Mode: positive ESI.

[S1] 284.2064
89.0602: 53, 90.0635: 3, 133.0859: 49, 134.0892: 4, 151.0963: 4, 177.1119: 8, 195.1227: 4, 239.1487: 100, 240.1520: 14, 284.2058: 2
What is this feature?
[M+NH4]+ of C12H26O6; best candidate, uncertain: 3,6,9,12,15-Pentaoxaheptadecan-1-ol, CCOCCOCCOCCOCCOCCO. Class: Organooxygen compounds. Estimated probability 0.55. Elutes at 1.0 min.
Peak formulas, by exact mass: 284.2058 C12H30NO6+ (precursor); 239.1487 C10H23O6+ (C2H7N lost); 151.0963 C6H15O4+; 89.0602 C4H9O2+
Possible structures for C12H26O6 [M+NH4]+ (probability): 3,6,9,12,15-Pentaoxaheptadecan-1-ol, CCOCCOCCOCCOCCOCCO, p=0.55; something else, p=0.45

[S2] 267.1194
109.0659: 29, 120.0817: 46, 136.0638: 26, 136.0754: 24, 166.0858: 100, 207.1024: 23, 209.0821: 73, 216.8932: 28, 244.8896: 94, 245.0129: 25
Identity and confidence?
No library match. No formula scored well. Elutes at 1.1 min.

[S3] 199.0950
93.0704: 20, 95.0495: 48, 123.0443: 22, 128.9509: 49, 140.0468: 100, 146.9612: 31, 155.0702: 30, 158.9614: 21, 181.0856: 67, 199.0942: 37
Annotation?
Likely formula C10H14O4 ([M+H]+, ion C10H15O4+). Estimated probability 0.88. Elutes at 1.1 min.
Peak formulas, by exact mass: 181.0856 C10H13O3+ (H2O lost); 155.0702 C8H11O3+ (C2H4O lost); 140.0468 C7H8O3+•; 123.0443 C7H7O2+ (C3H8O2 lost); 95.0495 C6H7O+; 93.0704 C7H9+

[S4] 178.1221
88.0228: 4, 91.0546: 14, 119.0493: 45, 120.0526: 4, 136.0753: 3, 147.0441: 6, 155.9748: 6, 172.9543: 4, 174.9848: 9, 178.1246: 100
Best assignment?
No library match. Ranked ion formulas (unconfirmed): C11H16NO+ (score 0.24, explains 31%). Neutral losses: C3H9N to 119.0493. Low-mass fragments fit 91.0546 C7H7+. Often a marker: 91.0546 (benzyl or tropylium); isomers are possible. Elutes at 1.1 min.

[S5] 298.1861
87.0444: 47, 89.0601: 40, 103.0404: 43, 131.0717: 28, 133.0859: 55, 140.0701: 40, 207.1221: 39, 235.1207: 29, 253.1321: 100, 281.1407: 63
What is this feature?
Composition C12H28NO7+; not identified further. A better scan would help confirm this. Elutes at 1.2 min.

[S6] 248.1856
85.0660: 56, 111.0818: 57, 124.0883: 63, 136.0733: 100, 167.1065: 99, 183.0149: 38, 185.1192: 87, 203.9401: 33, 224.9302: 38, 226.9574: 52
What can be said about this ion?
Tentative composition C12H26NO4+. Elutes at 1.2 min.

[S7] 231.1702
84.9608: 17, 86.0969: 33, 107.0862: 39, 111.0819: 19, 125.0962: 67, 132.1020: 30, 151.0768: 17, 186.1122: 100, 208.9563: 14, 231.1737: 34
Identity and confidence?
Likely formula C11H22N2O3 ([M+H]+, ion C11H23N2O3+). Class: Carboxylic acids and derivatives. A better scan would help confirm this. Estimated probability 0.88. Elutes at 1.2 min.
Peak formulas, by exact mass: 186.1122 C9H16NO3+ (C2H7N lost); 132.1020 C6H14NO2+ (C5H9NO lost); 125.0962 C8H13O+; 107.0862 C8H11+; 86.0969 C5H12N+

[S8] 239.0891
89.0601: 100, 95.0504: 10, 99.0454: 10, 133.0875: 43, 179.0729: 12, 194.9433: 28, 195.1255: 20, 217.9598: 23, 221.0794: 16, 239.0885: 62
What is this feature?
Composition C10H16NaO5+; not identified further. A better scan would help confirm this. Elutes at 1.2 min.

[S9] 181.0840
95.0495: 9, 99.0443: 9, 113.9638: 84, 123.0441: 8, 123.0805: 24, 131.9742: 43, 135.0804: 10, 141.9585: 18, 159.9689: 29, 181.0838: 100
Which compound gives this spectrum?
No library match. No formula scored well. Low-mass fragments fit 135.0804 C9H11O+, 123.0805 C8H11O+, 123.0441 C7H7O2+, 99.0443 C5H7O2+. Elutes at 1.2 min.

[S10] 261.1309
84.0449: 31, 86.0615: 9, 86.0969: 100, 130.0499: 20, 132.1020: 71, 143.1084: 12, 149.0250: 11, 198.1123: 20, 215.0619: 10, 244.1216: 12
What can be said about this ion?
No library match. No formula scored well. Low-mass fragments fit 132.1020 C6H14NO2+, 86.0969 C5H12N+, 84.0449 C4H6NO+. Often a marker: 86.0969 (leucine or isoleucine immonium), 84.0449 (glutamate or glutamine fragment); isomers are possible. Elutes at 1.2 min.

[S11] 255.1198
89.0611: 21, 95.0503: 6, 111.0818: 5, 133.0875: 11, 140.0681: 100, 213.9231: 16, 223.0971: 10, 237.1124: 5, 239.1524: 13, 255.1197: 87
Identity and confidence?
Tentative composition C11H20NaO5+. The call may need more than this one scan. Some main peaks are unassigned, so the spectrum may be mixed. Elutes at 1.3 min.

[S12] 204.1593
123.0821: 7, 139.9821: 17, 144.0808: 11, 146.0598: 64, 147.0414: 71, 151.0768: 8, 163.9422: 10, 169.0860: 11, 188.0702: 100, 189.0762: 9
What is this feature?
Composition C10H22NO3+; not identified further. A better scan would help confirm this. Some main peaks are unassigned, so the spectrum may be mixed. Elutes at 1.3 min.

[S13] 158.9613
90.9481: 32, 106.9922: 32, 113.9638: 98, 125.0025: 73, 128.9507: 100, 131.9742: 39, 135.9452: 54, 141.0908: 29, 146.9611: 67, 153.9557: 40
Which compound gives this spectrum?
Likely inorganic or metal-containing ion. Estimated probability 0.80. Elutes at 1.3 min.

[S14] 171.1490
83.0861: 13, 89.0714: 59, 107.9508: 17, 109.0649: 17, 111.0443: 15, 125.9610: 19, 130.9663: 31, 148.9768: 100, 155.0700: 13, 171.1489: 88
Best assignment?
Tentative composition C9H19N2O+. Some main peaks are unassigned, so the spectrum may be mixed. Elutes at 1.3 min.

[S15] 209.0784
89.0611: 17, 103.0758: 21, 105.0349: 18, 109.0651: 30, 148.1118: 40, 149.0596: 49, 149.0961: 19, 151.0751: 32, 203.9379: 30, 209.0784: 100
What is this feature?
Tentative composition C9H14NaO4+. A better scan would help confirm this. Elutes at 1.3 min.

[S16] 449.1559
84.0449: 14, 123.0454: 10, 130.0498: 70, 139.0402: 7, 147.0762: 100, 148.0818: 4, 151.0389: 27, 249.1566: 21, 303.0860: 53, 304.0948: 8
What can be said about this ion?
Likely formula C21H24N2O9 ([M+H]+, ion C21H25N2O9+). Estimated probability 0.87. Elutes at 1.3 min.
Peak formulas, by exact mass: 303.0860 C16H15O6+; 151.0389 C8H7O3+; 147.0762 C5H11N2O3+; 130.0498 C5H8NO3+; 84.0449 C4H6NO+
Possible structures for C21H24N2O9 [M+H]+ (probability): NC(=O)CCC(NCc1c(O)cc(O)c2c1OC(c1ccc(O)c(O)c1)C(O)C2)C(=O)O (in silico), p=0.15; something else, p=0.85

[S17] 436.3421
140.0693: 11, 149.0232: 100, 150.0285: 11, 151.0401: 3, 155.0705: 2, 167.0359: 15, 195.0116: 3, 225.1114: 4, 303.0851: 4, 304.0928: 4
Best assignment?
Tentative composition C26H46NO4+. A better scan would help confirm this. Estimated probability 0.70. Elutes at 1.3 min.
Peak formulas, by exact mass: 149.0232 C8H5O3+

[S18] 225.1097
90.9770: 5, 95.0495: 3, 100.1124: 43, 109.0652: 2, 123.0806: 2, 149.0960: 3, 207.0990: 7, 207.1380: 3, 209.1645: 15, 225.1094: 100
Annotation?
Tentative composition C10H18NaO4+. Elutes at 1.4 min.

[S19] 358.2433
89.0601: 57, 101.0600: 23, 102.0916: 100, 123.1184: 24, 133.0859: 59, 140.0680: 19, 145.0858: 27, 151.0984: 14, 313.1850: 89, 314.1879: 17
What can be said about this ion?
Tentative composition C15H36NO8+. A better scan would help confirm this. Estimated probability 0.83. Elutes at 1.4 min.
Peak formulas, by exact mass: 313.1850 C13H29O8+ (C2H7N lost); 151.0984 C9H13NO+•; 145.0858 C7H13O3+; 101.0600 C5H9O2+; 89.0601 C4H9O2+

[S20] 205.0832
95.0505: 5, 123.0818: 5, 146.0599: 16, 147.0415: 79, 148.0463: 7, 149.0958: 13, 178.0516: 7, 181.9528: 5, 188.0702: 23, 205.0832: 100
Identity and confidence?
Likely formula C10H14O3 ([M+Na]+, ion C10H14NaO3+). This ion alone may not settle the call. Estimated probability 0.79. Elutes at 1.4 min.
Peak formulas, by exact mass: 205.0832 C10H14NaO3+ (precursor); 147.0415 C7H8NaO2+ (C3H6O lost)

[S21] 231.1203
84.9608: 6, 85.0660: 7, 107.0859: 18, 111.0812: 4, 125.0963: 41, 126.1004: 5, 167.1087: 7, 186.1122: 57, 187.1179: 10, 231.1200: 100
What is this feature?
Composition C9H20NaO5+; not identified further. This ion alone may not settle the call. Elutes at 1.4 min.

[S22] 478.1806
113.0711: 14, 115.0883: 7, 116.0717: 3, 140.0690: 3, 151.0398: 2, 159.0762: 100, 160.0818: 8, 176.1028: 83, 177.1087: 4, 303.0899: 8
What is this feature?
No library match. No formula scored well. Low-mass fragments fit 159.0762 C6H11N2O3+, 113.0711 C5H9N2O+. Elutes at 1.4 min.

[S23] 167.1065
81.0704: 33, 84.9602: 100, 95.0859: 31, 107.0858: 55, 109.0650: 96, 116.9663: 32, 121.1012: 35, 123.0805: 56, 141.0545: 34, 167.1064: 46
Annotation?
Likely formula C10H14O2 ([M+H]+, ion C10H15O2+). Estimated probability 0.90. Elutes at 1.5 min.
Peak formulas, by exact mass: 167.1064 C10H15O2+ (precursor); 123.0805 C8H11O+ (C2H4O lost); 121.1012 C9H13+ (CH2O2 lost); 109.0650 C7H9O+ (C3H6O lost); 107.0858 C8H11+ (C2H4O2 lost); 95.0859 C7H11+ (C3H4O2 lost); 81.0704 C6H9+ (C4H6O2 lost)

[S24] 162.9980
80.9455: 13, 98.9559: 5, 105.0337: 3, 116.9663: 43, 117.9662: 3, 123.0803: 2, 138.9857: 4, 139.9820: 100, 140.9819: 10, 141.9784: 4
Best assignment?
Likely inorganic or metal-containing ion. Estimated probability 0.80. Elutes at 1.5 min.

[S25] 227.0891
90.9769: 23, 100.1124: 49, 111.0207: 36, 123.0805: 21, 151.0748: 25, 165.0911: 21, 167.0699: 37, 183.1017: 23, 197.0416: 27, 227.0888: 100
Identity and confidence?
Tentative composition C9H16NaO5+. This ion alone may not settle the call. Elutes at 1.5 min.

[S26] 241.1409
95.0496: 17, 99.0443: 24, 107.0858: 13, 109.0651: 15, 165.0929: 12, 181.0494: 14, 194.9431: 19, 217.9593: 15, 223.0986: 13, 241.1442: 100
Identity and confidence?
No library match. No formula scored well. Elutes at 1.5 min.

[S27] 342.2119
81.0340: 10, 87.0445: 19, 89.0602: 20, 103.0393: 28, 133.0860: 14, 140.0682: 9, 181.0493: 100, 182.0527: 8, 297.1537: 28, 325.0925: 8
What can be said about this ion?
Tentative composition C14H32NO8+. Estimated probability 0.67. Elutes at 1.5 min.
Peak formulas, by exact mass: 297.1537 C12H25O8+ (C2H7N lost); 181.0493 C9H9O4+; 103.0393 C4H7O3+; 89.0602 C4H9O2+; 87.0445 C4H7O2+; 81.0340 C5H5O+

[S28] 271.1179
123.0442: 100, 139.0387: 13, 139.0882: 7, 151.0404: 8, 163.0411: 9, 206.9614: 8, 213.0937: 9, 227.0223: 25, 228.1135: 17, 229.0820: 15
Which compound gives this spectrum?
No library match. Ranked ion formulas (unconfirmed): C13H19O6+ (score 0.16, explains 21%). Neutral losses: HNCO to 228.1135. Low-mass fragments fit 123.0442 C7H7O2+. Elutes at 1.6 min.

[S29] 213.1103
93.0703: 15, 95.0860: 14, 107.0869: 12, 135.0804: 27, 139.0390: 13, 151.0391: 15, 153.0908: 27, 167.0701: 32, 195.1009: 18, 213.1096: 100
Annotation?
Tentative composition C9H18NaO4+. The call may need more than this one scan. Elutes at 1.6 min.

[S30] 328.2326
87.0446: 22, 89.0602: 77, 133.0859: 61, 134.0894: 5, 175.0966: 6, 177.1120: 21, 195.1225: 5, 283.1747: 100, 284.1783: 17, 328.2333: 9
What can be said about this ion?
[M+NH4]+ of C14H30O7; best candidate, uncertain: CCOCCOCCOCCOCCOCCOCCO. Class: Organooxygen compounds. Estimated probability 0.61. Elutes at 1.7 min.
Peak formulas, by exact mass: 328.2333 C14H34NO7+ (precursor); 283.1747 C12H27O7+ (C2H7N lost); 195.1225 C8H19O5+; 177.1120 C8H17O4+; 175.0966 C8H15O4+; 89.0602 C4H9O2+; 87.0446 C4H7O2+
Possible structures for C14H30O7 [M+NH4]+ (probability): CCOCCOCCOCCOCCOCCOCCO, p=0.61; something else, p=0.39

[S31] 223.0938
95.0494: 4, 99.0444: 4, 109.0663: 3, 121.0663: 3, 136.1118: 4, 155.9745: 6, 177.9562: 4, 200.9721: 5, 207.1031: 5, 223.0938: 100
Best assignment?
Tentative composition C10H16NaO4+. A better scan would help confirm this. Elutes at 1.7 min.

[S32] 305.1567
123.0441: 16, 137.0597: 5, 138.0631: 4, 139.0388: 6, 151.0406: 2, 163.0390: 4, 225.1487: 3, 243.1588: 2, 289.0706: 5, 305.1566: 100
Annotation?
[M+Na]+ of C12H26O7; best candidate, uncertain: Hexaethylene glycol, OCCOCCOCCOCCOCCOCCO. This ion alone may not settle the call. Estimated probability 0.53. Elutes at 1.7 min.
Peak formulas, by exact mass: 305.1566 C12H26NaO7+ (precursor); 139.0388 C7H7O3+; 137.0597 C8H9O2+; 123.0441 C7H7O2+

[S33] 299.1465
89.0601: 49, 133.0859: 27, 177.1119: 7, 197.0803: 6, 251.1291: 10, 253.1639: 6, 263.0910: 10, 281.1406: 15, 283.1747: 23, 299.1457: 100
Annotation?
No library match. No formula scored well. Low-mass fragments fit 89.0601 C4H9O2+. Often a marker: 89.0601 (polyethylene glycol unit); isomers are possible. Elutes at 1.7 min.

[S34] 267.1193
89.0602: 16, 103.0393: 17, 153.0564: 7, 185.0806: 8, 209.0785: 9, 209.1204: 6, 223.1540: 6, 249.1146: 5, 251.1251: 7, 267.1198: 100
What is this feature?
Tentative composition C12H20NaO5+. A better scan would help confirm this. Elutes at 1.7 min.

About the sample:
Source given for the study: environmental samples
Mass spectrometer: Q Exactive
Study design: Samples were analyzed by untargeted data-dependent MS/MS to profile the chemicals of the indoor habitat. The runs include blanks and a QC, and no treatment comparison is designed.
Setting: roommates apartment
Material: surface swab
Extract: 50% ethanol swab
Data set: MS Human Habitat Group 4
Accession: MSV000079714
